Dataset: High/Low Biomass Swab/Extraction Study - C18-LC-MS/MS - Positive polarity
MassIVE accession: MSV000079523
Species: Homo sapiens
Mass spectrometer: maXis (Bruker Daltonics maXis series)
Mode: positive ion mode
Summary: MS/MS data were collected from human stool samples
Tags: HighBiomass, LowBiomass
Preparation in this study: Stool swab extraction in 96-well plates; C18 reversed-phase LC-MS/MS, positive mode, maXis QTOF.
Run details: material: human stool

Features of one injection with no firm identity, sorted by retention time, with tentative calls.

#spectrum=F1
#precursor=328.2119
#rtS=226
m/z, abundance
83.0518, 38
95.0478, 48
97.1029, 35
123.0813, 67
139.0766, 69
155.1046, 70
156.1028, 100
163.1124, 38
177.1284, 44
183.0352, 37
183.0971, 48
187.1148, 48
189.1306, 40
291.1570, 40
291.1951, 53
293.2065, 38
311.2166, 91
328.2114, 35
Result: Ion formula probably C17H30NO5+. Some main peaks are unassigned, so the spectrum may be mixed.

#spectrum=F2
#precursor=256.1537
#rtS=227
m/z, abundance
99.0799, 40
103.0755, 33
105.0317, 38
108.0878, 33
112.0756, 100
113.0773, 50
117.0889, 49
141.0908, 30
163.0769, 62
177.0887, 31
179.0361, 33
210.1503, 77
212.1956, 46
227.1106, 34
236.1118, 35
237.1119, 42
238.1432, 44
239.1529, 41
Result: Ion formula probably C13H22NO4+. Some main peaks are unassigned, so the spectrum may be mixed.

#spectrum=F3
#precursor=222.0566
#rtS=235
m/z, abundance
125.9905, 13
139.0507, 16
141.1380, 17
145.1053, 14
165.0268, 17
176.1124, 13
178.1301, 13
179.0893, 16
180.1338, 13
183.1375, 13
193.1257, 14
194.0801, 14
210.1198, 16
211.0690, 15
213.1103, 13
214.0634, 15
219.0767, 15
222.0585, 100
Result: The ion is C9H13NNaO2S+. This ion alone may not settle the call. Some main peaks are unassigned, so the spectrum may be mixed.

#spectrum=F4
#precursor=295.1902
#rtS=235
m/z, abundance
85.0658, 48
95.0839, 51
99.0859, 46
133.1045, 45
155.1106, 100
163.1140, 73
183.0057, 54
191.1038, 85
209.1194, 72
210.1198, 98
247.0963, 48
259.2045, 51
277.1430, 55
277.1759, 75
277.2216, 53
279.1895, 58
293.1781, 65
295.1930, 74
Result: Ion formula probably C17H27O4+. A better scan would help confirm this. Some main peaks are unassigned, so the spectrum may be mixed.

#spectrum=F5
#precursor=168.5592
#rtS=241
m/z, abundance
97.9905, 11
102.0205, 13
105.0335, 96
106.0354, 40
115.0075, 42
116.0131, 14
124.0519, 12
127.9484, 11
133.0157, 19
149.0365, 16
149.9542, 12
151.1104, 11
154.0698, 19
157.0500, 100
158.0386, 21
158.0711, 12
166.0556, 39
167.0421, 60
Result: Unknown.

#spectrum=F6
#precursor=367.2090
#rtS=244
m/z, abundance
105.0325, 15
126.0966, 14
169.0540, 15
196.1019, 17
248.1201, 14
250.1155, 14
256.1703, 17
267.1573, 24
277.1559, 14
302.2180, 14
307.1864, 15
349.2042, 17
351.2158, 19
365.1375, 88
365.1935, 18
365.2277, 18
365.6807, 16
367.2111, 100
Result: Ion formula probably C18H32NaO6+. This spectrum alone may not be enough to confirm it.

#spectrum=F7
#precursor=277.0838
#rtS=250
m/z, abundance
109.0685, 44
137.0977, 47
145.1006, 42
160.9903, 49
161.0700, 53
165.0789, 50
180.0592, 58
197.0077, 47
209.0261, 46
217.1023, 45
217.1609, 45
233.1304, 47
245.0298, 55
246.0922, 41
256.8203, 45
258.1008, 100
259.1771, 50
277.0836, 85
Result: Small ions: 137.0977 C9H13O+.

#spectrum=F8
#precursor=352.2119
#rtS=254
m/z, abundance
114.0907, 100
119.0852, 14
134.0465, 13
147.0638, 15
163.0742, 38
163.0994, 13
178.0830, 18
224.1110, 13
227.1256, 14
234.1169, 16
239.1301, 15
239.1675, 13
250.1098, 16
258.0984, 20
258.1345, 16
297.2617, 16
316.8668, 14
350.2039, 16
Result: Unknown.

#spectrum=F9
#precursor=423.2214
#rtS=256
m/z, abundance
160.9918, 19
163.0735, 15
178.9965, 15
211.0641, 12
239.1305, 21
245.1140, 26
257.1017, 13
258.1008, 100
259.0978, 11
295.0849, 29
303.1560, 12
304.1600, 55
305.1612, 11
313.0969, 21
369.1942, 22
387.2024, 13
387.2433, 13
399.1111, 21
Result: Precursor loses HCl to 387.2433, 2 H2O to 387.2024.

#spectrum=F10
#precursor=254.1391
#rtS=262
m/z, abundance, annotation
97.0665, 19, 
97.9236, 8, 
98.0633, 6, 
98.1145, 9, 
105.0329, 34, C7H5O+
115.0749, 100, C6H11O2+
116.0806, 13, 
117.0943, 10, 
130.0099, 6, 
149.0568, 9, 
157.0654, 8, C11H9O+
163.0754, 77, C10H11O2+
164.0822, 8, 
185.0473, 7, 
234.1283, 9, 
237.1127, 11, C13H17O4+
239.1280, 30, 
244.1030, 10, 
Result: Ion formula probably C13H20NO4+. Estimated probability 0.81.

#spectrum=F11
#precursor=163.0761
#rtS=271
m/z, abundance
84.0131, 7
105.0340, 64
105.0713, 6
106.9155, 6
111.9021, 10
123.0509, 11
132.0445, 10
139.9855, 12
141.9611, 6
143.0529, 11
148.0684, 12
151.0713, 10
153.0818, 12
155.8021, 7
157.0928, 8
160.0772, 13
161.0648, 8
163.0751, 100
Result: Ion formula probably C10H11O2+. A better scan would help confirm this.

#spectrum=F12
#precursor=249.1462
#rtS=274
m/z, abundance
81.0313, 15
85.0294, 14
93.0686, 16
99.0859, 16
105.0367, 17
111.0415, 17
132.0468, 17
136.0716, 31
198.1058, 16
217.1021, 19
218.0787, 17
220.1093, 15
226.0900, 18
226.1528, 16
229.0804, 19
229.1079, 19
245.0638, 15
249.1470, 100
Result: Ion formula probably C13H22NaO3+. This ion alone may not settle the call. Some main peaks are unassigned, so the spectrum may be mixed.

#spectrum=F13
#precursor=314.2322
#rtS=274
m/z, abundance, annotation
105.0334, 4, C7H5O+
133.0975, 5, 
142.1221, 6, C8H16NO+
149.0599, 64, C9H9O2+
150.0648, 5, 
214.1463, 5, 
259.1690, 6, 
266.2119, 5, C16H28NO2+
277.1768, 13, 
277.2187, 6, 
278.2124, 7, C17H28NO2+
285.2294, 4, 
286.2355, 4, C16H32NO3+
295.1949, 5, 
295.2253, 4, 
296.2225, 10, C17H30NO3+
312.2105, 3, 
314.2333, 100, C17H32NO4+ (precursor)
Result: Ion formula probably C17H32NO4+. A better scan would help confirm this. Estimated probability 0.77.

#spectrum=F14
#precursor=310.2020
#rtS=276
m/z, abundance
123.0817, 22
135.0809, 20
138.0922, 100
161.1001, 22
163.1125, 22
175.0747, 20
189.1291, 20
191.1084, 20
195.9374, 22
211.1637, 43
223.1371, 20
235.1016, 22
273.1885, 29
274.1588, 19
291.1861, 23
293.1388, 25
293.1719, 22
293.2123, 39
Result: Ion formula probably C17H28NO4+. Some main peaks are unassigned, so the spectrum may be mixed.

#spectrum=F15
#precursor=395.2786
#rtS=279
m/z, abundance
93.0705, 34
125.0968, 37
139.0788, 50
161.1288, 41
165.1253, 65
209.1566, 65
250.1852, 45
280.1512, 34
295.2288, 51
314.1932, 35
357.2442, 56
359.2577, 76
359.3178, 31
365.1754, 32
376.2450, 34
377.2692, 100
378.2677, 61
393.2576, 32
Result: Ion formula probably C23H39O5+. A better scan would help confirm this. Some main peaks are unassigned, so the spectrum may be mixed.
